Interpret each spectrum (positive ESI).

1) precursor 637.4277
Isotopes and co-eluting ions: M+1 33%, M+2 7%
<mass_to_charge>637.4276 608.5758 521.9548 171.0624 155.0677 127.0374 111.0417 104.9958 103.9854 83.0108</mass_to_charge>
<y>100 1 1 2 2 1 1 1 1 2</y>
C34H62NaO9+; most likely C34H62O9 as [M+Na]+. No structure assigned. Another ion of the same compound would help confirm this. Estimated probability 0.88. It comes off at 11.5 min. Energy setting: 60.

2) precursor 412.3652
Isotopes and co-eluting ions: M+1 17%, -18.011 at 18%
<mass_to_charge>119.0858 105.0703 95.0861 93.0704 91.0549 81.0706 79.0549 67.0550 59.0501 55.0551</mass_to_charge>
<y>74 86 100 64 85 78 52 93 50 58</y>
The ion is C29H47O+. The selected precursor is its M+1 isotope peak. Estimated probability 0.98. It comes off at 11.8 min. Energy setting: 60.

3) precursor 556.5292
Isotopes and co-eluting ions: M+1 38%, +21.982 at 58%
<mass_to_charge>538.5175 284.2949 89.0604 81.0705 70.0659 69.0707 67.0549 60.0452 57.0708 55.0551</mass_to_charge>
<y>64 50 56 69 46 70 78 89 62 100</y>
A weak lead: Cer 34:0;O3, C34H69NO4, [M+H]+. Estimated probability 0.69. It comes off at 12.5 min. Energy setting: 60.

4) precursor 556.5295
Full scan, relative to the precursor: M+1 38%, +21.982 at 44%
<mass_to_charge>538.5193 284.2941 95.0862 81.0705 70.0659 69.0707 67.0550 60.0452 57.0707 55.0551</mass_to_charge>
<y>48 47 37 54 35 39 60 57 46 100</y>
Peaks explained: 67.0550 C5H7+, 55.0551 C4H7+. A weak lead: Cer 34:0;O3, C34H69NO4, [M+H]+. Estimated probability 0.69. It comes off at 12.9 min. Energy setting: 60.

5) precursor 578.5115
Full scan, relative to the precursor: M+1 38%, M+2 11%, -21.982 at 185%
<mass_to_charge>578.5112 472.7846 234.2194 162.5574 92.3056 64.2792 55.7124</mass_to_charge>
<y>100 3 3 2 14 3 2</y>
The ion is C34H69NNaO4+. Another ion of the same compound would help confirm this. It comes off at 13.0 min. Energy setting: 60.

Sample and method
Source: Rattus norvegicus
Mass spectrometer: Thermo Q Exactive Orbitrap
Sample metadata: time: 2 weeks; material: feces; health: CCl4-induced liver fibrosis; dose: 100 mg/kg body weight; treatment: 40% CCl4 + corn oil(Two times each week)
Study: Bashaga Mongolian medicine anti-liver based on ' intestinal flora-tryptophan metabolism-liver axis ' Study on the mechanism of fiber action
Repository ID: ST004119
